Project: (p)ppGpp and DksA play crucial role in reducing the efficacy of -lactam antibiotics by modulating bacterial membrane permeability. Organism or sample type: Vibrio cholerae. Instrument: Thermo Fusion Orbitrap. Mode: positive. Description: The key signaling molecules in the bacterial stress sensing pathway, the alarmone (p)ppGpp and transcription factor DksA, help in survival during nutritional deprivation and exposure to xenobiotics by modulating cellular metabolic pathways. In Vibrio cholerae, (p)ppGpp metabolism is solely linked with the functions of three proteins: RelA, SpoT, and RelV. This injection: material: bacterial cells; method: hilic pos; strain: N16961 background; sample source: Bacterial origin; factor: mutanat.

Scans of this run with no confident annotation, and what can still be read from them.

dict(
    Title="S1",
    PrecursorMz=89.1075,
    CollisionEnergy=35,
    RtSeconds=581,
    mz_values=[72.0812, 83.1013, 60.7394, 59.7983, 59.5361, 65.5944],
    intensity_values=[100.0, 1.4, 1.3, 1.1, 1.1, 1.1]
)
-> Likely formula C4H12N2 ([M+H]+, ion C4H13N2+). A better scan would help confirm this.
Possible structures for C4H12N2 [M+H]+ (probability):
  Putrescine, NCCCCN 0.33
  1,1-Dimethylethylenediamine, CN(C)CCN 0.05
  N-Ethylethylenediamine, CCNCCN 0.04
  something else 0.58
Peak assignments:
  72.0812 C4H10N+ loss of NH3

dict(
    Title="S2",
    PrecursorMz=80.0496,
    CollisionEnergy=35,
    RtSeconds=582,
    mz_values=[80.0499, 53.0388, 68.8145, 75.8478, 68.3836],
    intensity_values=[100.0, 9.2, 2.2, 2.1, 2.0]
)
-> Ion formula C5H6N+; adduct and structure open. A better scan would help confirm this.
Peak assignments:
  53.0388 C4H5+ loss of HCN
  80.0499 C5H6N+ (precursor)

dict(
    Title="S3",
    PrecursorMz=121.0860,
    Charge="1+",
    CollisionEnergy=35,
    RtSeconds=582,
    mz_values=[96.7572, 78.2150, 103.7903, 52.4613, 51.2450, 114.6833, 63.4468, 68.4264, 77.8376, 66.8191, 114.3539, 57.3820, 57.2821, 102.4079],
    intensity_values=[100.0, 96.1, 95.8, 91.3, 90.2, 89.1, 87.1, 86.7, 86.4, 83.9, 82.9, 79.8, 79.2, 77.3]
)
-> Ion formula C5H13O3+; adduct and structure open. A better scan would help confirm this. Some main peaks are unassigned, so the spectrum may be mixed.

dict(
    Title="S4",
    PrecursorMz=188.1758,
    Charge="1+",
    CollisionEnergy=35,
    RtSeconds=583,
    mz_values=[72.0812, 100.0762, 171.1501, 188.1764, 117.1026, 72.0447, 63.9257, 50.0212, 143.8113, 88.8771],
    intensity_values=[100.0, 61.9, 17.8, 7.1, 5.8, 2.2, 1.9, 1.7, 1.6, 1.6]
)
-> Tentatively N1-Acetylspermidine, CC(=O)NCCCNCCCCN (C9H21N3O, [M+H]+). Class: Carboximidic acids and derivatives.
Possible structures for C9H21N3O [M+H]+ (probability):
  N1-Acetylspermidine, CC(=O)NCCCNCCCCN 0.52
  N8-Acetylspermidine, CC(=O)NCCCCNCCCN 0.06
  something else 0.42
Peak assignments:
  72.0812 C4H10N+
  100.0762 C5H10NO+ loss of C4H12N2
  117.1026 C5H13N2O+ loss of C4H9N
  171.1501 C9H19N2O+ loss of NH3
  188.1764 C9H22N3O+ (precursor)

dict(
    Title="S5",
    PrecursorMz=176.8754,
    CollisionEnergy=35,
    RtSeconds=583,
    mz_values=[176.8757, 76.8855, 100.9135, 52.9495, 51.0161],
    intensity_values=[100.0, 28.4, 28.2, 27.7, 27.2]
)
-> Reads as inorganic or metal-containing ion.

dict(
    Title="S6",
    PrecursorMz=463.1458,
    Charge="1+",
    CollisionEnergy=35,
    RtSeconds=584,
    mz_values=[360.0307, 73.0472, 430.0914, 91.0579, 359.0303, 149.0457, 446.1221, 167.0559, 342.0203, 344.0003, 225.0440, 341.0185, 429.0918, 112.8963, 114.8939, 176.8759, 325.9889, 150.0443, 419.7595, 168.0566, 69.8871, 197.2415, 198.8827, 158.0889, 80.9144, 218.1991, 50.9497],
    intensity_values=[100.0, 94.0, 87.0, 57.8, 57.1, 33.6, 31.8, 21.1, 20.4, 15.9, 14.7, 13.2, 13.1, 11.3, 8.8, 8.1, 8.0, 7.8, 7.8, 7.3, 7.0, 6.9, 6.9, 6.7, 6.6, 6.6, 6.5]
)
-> Reads as siloxane background ion.

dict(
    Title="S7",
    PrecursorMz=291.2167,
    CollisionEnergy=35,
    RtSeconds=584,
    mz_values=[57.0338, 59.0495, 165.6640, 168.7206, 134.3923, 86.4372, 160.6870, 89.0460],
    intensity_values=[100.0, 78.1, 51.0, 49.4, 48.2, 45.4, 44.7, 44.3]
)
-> Tentative composition C15H31O5+. Some main peaks are unassigned, so the spectrum may be mixed.

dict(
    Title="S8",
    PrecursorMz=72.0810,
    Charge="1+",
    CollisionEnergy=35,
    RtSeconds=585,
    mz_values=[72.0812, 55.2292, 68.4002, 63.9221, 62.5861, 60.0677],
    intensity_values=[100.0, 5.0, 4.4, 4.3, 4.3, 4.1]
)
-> Tentative composition C4H10N+. Another ion of the same compound would help confirm this.

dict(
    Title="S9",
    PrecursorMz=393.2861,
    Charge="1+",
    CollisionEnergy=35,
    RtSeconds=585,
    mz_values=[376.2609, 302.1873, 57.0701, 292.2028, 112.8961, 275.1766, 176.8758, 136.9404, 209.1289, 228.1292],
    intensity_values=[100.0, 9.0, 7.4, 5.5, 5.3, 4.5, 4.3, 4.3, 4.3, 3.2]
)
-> [M+NH4]+ of C21H33N3O3; a weak lead is CC(C)(C)C(=O)Nc1cc(NC(=O)C(C)(C)C)cc(NC(=O)C(C)(C)C)c1 or something close to it.
Possible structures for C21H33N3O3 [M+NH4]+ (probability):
  CC(C)(C)C(=O)Nc1cc(NC(=O)C(C)(C)C)cc(NC(=O)C(C)(C)C)c1 0.43
  something else 0.57
Peak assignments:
  57.0701 C4H9+
  209.1289 C11H17N2O2+
  275.1766 C16H23N2O2+
  292.2028 C16H26N3O2+
  376.2609 C21H34N3O3+ loss of NH3

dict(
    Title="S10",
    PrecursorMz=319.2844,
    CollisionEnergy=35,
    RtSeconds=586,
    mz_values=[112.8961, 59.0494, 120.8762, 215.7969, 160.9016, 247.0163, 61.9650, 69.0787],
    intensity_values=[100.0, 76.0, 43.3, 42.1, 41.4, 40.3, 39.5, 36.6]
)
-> Tentative composition C18H39O4+. Another ion of the same compound would help confirm this. Some main peaks are unassigned, so the spectrum may be mixed.

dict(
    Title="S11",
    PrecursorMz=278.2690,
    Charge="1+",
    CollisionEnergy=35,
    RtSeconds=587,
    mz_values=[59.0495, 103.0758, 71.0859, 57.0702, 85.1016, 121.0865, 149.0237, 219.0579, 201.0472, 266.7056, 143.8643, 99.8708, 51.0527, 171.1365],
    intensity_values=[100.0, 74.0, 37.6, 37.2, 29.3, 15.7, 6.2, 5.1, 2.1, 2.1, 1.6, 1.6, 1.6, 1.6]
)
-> [M+NH4]+ of C15H32O3; a weak lead is 1-[2-(2-methoxyethoxy)ethoxy]decane, CCCCCCCCCCOCCOCCOC or something close to it.
Possible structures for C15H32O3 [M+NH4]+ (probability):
  1-[2-(2-methoxyethoxy)ethoxy]decane, CCCCCCCCCCOCCOCCOC 0.52
  2-(1-decoxypropan-2-yloxy)ethanol, CCCCCCCCCCOCC(C)OCCO 0.04
  something else 0.44
Peak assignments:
  57.0702 C4H9+
  59.0495 C3H7O+
  71.0859 C5H11+
  85.1016 C6H13+
  103.0758 C5H11O2+
  121.0865 C5H13O3+

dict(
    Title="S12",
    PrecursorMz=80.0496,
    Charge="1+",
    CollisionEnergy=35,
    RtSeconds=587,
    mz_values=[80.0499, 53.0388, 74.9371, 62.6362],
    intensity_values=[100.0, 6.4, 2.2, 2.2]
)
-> Ion formula C5H6N+; adduct and structure open. A better scan would help confirm this.
Peak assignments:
  53.0388 C4H5+ loss of HCN
  80.0499 C5H6N+ (precursor)

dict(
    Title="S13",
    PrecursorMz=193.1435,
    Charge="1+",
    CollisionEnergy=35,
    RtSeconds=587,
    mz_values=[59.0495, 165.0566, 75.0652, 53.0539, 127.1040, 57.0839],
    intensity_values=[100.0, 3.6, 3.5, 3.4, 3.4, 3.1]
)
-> Tentative composition C9H21O4+.
Peak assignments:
  59.0495 C3H7O+

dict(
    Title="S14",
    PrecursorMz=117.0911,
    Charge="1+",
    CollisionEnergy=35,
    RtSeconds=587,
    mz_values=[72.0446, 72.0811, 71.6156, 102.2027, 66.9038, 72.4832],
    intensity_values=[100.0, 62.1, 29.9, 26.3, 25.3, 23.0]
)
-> Likely formula C6H12O2 ([M+H]+, ion C6H13O2+). Some main peaks are unassigned, so the spectrum may be mixed.

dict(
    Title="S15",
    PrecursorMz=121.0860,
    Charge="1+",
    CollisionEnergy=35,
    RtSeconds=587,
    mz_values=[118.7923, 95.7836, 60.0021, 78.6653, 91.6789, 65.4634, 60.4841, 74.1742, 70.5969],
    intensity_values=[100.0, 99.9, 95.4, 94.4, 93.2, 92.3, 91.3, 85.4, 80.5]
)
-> Tentative composition C5H13O3+. A better scan would help confirm this. Some main peaks are unassigned, so the spectrum may be mixed.

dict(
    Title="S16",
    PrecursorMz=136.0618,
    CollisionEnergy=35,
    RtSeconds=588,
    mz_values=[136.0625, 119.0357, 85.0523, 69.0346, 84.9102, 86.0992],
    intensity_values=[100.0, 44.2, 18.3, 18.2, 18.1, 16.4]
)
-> Ion formula C5H6N5+; adduct and structure open.
